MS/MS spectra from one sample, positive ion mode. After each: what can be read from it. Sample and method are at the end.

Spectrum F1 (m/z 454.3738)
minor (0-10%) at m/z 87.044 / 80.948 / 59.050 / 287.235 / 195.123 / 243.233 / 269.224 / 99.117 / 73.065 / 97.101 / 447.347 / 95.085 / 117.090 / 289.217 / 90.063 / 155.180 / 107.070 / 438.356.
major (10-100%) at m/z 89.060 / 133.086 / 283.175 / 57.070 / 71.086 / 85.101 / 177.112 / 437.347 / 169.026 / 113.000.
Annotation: Tentatively CCCCCCCCCCCOCCOCCOCCOCCOCCOCCO or a related isomer (C23H48O7, [M+NH4]+). Likely class: Organooxygen compounds. Elutes at 4.7 min.
Peak formulas, by exact mass: 57.070 C4H9+; 71.086 C5H11+; 85.101 C6H13+; 89.060 C4H9O2+; 133.086 C6H13O3+; 177.112 C8H17O4+; 283.175 C12H27O7+; 437.347 C23H49O7+ (NH3 lost)
Possible structures for C23H48O7 [M+NH4]+ (probability): CCCCCCCCCCCOCCOCCOCCOCCOCCOCCO, p=0.67; other, p=0.33

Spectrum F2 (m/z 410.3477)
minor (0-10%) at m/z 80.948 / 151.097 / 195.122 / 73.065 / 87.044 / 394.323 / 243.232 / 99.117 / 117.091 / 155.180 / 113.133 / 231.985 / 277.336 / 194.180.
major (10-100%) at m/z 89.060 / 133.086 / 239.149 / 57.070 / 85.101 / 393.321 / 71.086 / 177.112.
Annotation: Tentatively 2-[2-[2-[2-(2-undecoxyethoxy)ethoxy]ethoxy]ethoxy]ethanol, CCCCCCCCCCCOCCOCCOCCOCCOCCO or a related isomer (C21H44O6, [M+NH4]+). Elutes at 4.7 min.
Peak formulas, by exact mass: 57.070 C4H9+; 71.086 C5H11+; 85.101 C6H13+; 151.097 C6H15O4+; 239.149 C10H23O6+; 393.321 C21H45O6+ (NH3 lost)
Possible structures for C21H44O6 [M+NH4]+ (probability): 2-[2-[2-[2-(2-undecoxyethoxy)ethoxy]ethoxy]ethoxy]ethanol, CCCCCCCCCCCOCCOCCOCCOCCOCCO, p=0.65; CC(C)CCCCCCCCOCCOCCOCCOCCOCCO, p=0.05; other, p=0.30

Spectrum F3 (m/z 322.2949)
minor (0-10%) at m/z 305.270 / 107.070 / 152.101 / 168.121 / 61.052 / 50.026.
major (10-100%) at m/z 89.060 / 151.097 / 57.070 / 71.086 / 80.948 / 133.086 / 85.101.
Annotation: Likely 2-[2-(2-undecoxyethoxy)ethoxy]ethanol, CCCCCCCCCCCOCCOCCOCCO or a close isomer (C17H36O4, [M+NH4]+). Likely class: Organooxygen compounds. Elutes at 4.7 min.
Peak formulas, by exact mass: 57.070 C4H9+; 71.086 C5H11+; 85.101 C6H13+; 107.070 C4H11O3+; 151.097 C6H15O4+; 305.270 C17H37O4+ (NH3 lost)
Possible structures for C17H36O4 [M+NH4]+ (probability): 2-[2-(2-undecoxyethoxy)ethoxy]ethanol, CCCCCCCCCCCOCCOCCOCCO, p=0.72; other, p=0.28

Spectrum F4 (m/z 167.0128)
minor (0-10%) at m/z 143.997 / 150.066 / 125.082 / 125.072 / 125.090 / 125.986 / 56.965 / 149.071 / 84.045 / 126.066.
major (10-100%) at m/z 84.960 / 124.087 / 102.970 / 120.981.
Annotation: Probably not a sample metabolite as such: calcium adduct ion, CaC5H7N2O2+. Elutes at 4.7 min.

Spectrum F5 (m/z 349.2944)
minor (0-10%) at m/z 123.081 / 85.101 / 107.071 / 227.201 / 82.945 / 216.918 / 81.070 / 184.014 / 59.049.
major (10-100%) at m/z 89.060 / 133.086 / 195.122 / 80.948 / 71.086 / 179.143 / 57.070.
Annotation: Tentatively 2-[2-[2-(2-undecoxyethoxy)ethoxy]ethoxy]ethanol, CCCCCCCCCCCOCCOCCOCCOCCO or a related isomer (C19H40O5, [M+H]+). Elutes at 4.7 min.
Peak formulas, by exact mass: 57.070 C4H9+; 71.086 C5H11+; 85.101 C6H13+; 107.071 C4H11O3+; 123.081 C8H11O+; 179.143 C12H19O+; 195.122 C8H19O5+
Possible structures for C19H40O5 [M+H]+ (probability): 2-[2-[2-(2-undecoxyethoxy)ethoxy]ethoxy]ethanol, CCCCCCCCCCCOCCOCCOCCOCCO, p=0.69; other, p=0.31

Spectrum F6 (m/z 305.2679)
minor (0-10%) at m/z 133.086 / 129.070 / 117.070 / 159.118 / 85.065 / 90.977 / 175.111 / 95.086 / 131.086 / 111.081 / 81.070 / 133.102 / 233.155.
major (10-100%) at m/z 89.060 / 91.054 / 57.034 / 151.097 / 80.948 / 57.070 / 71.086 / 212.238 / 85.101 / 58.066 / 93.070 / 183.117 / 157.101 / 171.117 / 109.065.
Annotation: Tentatively 2-[2-(2-undecoxyethoxy)ethoxy]ethanol, CCCCCCCCCCCOCCOCCOCCO or a related isomer (C17H36O4, [M+H]+). Elutes at 4.7 min.
Peak formulas, by exact mass: 57.034 C3H5O+; 57.070 C4H9+; 71.086 C5H11+; 81.070 C6H9+; 85.065 C5H9O+; 85.101 C6H13+; 91.054 C7H7+; 93.070 C7H9+; 95.086 C7H11+; 109.065 C7H9O+; 111.081 C7H11O+; 133.102 C10H13+; 151.097 C6H15O4+
Possible structures for C17H36O4 [M+H]+ (probability): 2-[2-(2-undecoxyethoxy)ethoxy]ethanol, CCCCCCCCCCCOCCOCCOCCO, p=0.60; other, p=0.40

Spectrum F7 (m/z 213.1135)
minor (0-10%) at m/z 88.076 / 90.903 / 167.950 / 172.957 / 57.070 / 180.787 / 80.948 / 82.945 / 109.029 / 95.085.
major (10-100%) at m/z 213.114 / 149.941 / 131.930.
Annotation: Likely inorganic or metal-containing ion. Elutes at 4.7 min.

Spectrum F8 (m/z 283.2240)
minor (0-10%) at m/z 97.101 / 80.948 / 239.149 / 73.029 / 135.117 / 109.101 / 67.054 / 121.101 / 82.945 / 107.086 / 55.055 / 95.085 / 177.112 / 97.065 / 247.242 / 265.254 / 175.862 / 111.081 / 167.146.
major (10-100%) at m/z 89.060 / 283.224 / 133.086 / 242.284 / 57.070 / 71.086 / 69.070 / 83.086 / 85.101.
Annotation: Best ion formula, uncertain: C15H32NaO3+. Elutes at 4.7 min.
Peak formulas, by exact mass: 55.055 C4H7+; 57.070 C4H9+; 67.054 C5H7+; 69.070 C5H9+; 71.086 C5H11+; 73.029 C3H5O2+; 83.086 C6H11+; 85.101 C6H13+; 95.085 C7H11+; 97.065 C6H9O+; 97.101 C7H13+; 107.086 C8H11+; 109.101 C8H13+; 111.081 C7H11O+; 121.101 C9H13+; 135.117 C10H15+; 283.224 precursor
Possible structures for C15H32O3 [M+Na]+ (probability): 2-(2-undecoxyethoxy)ethanol, CCCCCCCCCCCOCCOCCO, p=0.09; other, p=0.91

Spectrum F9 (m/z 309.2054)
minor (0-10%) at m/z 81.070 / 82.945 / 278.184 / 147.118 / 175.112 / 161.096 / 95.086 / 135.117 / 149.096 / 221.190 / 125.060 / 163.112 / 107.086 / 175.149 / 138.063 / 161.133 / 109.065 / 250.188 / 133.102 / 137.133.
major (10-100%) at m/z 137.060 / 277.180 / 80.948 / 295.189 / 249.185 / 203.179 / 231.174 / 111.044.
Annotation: Ion C18H29O4+, likely [M+H]+ of C18H28O4; structure open. Elutes at 4.7 min.
Peak formulas, by exact mass: 81.070 C6H9+; 111.044 C6H7O2+; 137.060 C8H9O2+; 147.118 C11H15+; 161.096 C11H13O+; 175.112 C12H15O+; 203.179 C15H23+; 231.174 C16H23O+ (C2H6O3 lost); 249.185 C16H25O2+ (C2H4O2 lost); 277.180 C17H25O3+ (CH4O lost); 295.189 C17H27O4+ (CH2 lost)

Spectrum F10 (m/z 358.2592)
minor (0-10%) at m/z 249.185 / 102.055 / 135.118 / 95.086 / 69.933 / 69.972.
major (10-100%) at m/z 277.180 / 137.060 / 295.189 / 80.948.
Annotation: Ion C19H36NO5+, likely [M+NH4]+ of C19H32O5; structure open. Elutes at 4.7 min.
Peak formulas, by exact mass: 95.086 C7H11+; 135.118 C10H15+; 137.060 C8H9O2+; 249.185 C16H25O2+; 277.180 C17H25O3+ (C2H11NO2 lost)
Possible structures for C19H32O5 [M+NH4]+ (probability): COC(=O)CCCCCCCCCCC1(OC)OC(=O)C(C)=C1C, p=0.46; COC1(OC)CC(=O)C(CCCCCCCCCCO)=C(C)C1=O, p=0.04; other, p=0.50

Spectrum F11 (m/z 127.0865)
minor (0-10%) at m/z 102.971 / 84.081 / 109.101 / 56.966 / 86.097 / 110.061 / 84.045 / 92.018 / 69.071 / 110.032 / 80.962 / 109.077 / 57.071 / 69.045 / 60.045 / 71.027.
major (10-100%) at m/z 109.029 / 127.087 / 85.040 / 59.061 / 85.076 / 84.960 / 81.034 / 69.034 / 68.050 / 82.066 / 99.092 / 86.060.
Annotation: Ion C6H11N2O+, likely [M+H]+ of C6H10N2O; structure open. Elutes at 4.8 min.
Peak formulas, by exact mass: 59.061 C2H7N2+ (C4H4O lost); 68.050 C4H6N+ (C2H5NO lost); 69.034 C4H5O+ (C2H6N2 lost); 69.071 C5H9+ (CH2N2O lost); 81.034 C5H5O+ (CH6N2 lost); 82.066 C5H8N+ (CH3NO lost); 84.045 C4H6NO+ (C2H5N lost); 84.081 C5H10N+ (HNCO lost); 85.040 C3H5N2O+ (C3H6 lost); 85.076 C4H9N2+ (C2H2O lost); 86.060 C4H8NO+ (C2H3N lost); 99.092 C5H11N2+ (CO lost); 110.061 C6H8NO+ (NH3 lost); 127.087 precursor
Possible structures for C6H10N2O [M+H]+ (probability): 2,4-dimethyl-4,5-dihydro-1H-pyrimidin-6-one, CC1=NC(C)CC(=O)N1, p=0.41; 2,5-dimethyl-4,5-dihydro-1H-pyrimidin-6-one, CC1=NCC(C)C(=O)N1, p=0.12; 2-methyl-1,4,5,6-tetrahydro-1,3-diazepin-7-one, CC1=NCCCC(=O)N1, p=0.04; other, p=0.43

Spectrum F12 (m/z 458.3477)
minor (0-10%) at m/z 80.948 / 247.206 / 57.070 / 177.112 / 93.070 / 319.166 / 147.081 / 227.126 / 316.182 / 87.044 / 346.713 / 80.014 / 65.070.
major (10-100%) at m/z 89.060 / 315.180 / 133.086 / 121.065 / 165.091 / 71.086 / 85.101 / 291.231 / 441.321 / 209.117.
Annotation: Tentatively CCCCCCCCCc1ccc(OCCOCCOCCOCCOCCO)cc1 or a related isomer (C25H44O6, [M+NH4]+). Elutes at 4.8 min.
Peak formulas, by exact mass: 57.070 C4H9+; 71.086 C5H11+; 85.101 C6H13+; 87.044 C4H7O2+; 93.070 C7H9+; 121.065 C8H9O+; 147.081 C10H11O+; 165.091 C10H13O2+; 209.117 C12H17O3+; 247.206 C17H27O+; 315.180 C16H27O6+; 441.321 C25H45O6+ (NH3 lost)
Possible structures for C25H44O6 [M+NH4]+ (probability): CCCCCCC(C)(C)c1ccc(OCCOCCOCCOCCOCCO)cc1, p=0.28; CCCCCCCCCc1ccc(OCCOCCOCCOCCOCCO)cc1, p=0.14; other, p=0.58

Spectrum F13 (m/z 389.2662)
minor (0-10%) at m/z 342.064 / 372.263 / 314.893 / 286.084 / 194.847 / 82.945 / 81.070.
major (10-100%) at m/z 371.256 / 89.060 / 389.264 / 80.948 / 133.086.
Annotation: Ion C22H38NaO4+, likely [M+Na]+ of C22H38O4; structure open. A better scan would help confirm this. Elutes at 4.8 min.
Peak formulas, by exact mass: 81.070 C6H9+; 371.256 C22H36NaO3+ (H2O lost); 389.264 precursor
Possible structures for C22H38O4 [M+Na]+ (probability): C=CC(O)(CC=CC1C(O)CC(=O)C1CCCCCCCO)CCCC, p=0.20; CCCCCC(O)C=CC1C(CCCCCCC(=O)O)=C(CC)CC1O, p=0.06; 7-[2-(3-hydroxydec-1-enyl)-5-oxocyclopentyl]heptanoic acid, CCCCCCCC(O)C=CC1CCC(=O)C1CCCCCCC(=O)O, p=0.05; CCCCC(C)(O)CC=CC1C(O)CC(=O)C1CCCCCCC(C)=O, p=0.04; CCC1CC(C)(C(O)C=CC2C(O)CC(=O)C2CCCCCCCO)C1, p=0.03; other, p=0.62

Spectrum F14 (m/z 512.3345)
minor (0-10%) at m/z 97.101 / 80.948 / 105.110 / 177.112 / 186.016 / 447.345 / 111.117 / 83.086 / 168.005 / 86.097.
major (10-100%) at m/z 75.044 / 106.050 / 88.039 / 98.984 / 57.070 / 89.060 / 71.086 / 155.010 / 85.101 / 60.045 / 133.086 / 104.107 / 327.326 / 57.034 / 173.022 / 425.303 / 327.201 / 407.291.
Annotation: Likely the lipid LPS O-18:0 (C24H50NO8P, [M+H]+). Elutes at 4.8 min.
Peak formulas, by exact mass: 57.034 C3H5O+; 57.070 C4H9+; 60.045 C2H6NO+; 71.086 C5H11+; 75.044 C3H7O2+; 85.101 C6H13+; 88.039 C3H6NO2+; 89.060 C4H9O2+; 97.101 C7H13+; 98.984 H4O4P+; 104.107 C5H14NO+; 106.050 C3H8NO3+; 133.086 C6H13O3+; 155.010 C3H8O5P+; 173.022 C3H10O6P+; 177.112 C8H17O4+; 327.326 C21H43O2+; 407.291 C21H44O5P+; 425.303 C21H46O6P+ (C3H5NO2 lost)

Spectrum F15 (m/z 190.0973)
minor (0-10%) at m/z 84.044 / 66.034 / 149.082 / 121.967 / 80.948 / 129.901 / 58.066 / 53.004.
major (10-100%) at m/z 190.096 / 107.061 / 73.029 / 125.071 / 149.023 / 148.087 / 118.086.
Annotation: Ion C10H12N3O+, likely [M+H]+ of C10H11N3O; structure open. Elutes at 4.8 min.
Peak formulas, by exact mass: 58.066 C3H8N+; 66.034 C4H4N+; 84.044 C4H6NO+; 107.061 C6H7N2+ (C4H5NO lost); 125.071 C6H9N2O+ (C4H3N lost); 148.087 C8H10N3+ (C2H2O lost); 190.096 precursor
Possible structures for C10H11N3O [M+H]+ (probability): Cc1cc(C)n2c(=O)cc(C)nc2n1 (in silico), p=0.12; other, p=0.88

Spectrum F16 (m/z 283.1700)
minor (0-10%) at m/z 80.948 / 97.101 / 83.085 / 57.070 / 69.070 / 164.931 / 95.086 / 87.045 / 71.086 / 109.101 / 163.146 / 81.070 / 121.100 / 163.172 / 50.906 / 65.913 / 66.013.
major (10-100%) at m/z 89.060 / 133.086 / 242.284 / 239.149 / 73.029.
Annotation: Small ions: 133.086 C6H13O3+, 97.101 C7H13+, 95.086 C7H11+, 89.060 C4H9O2+, 83.085 C6H11+, 73.029 C3H5O2+, 69.070 C5H9+, 57.070 C4H9+. Commonly read as 133.086 (polyethylene glycol unit), 89.060 (polyethylene glycol unit), though other structures fit. Elutes at 4.9 min.

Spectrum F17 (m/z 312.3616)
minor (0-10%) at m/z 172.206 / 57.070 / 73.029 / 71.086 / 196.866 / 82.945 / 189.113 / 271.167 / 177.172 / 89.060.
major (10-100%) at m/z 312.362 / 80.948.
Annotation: Small ions: 172.206 C11H26N+, 89.060 C4H9O2+, 73.029 C3H5O2+, 71.086 C5H11+, 57.070 C4H9+. Elutes at 4.9 min.

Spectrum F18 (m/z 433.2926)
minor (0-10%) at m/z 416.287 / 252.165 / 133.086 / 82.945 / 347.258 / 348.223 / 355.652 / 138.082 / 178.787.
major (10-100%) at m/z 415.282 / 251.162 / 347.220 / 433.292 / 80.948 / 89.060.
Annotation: Ion C24H42NaO5+, likely [M+Na]+ of C24H42O5; structure open. Elutes at 4.9 min.
Peak formulas, by exact mass: 251.162 C13H24NaO3+; 347.220 C19H32NaO4+ (C5H10O lost); 415.282 C24H40NaO4+ (H2O lost); 433.292 precursor

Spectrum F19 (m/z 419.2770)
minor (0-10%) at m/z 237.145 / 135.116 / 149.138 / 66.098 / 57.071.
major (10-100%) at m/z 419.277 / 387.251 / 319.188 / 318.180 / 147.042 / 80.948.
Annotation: Ion C23H40NaO5+, likely [M+Na]+ of C23H40O5; structure open. Elutes at 4.9 min.
Peak formulas, by exact mass: 57.071 C4H9+; 147.042 C7H8NaO2+; 237.145 C12H22NaO3+; 318.180 C17H27NaO4+•; 319.188 C17H28NaO4+; 387.251 C22H36NaO4+ (CH4O lost); 419.277 precursor

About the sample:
Source given for the study: environmental samples
MS platform: Q Exactive
Preparation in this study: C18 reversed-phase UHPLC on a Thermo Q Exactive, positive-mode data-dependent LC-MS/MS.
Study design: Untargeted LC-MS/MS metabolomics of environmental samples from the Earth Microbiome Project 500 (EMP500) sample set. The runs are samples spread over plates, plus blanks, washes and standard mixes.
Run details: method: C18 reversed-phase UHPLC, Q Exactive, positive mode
Study: EMP 500 Metabolomics
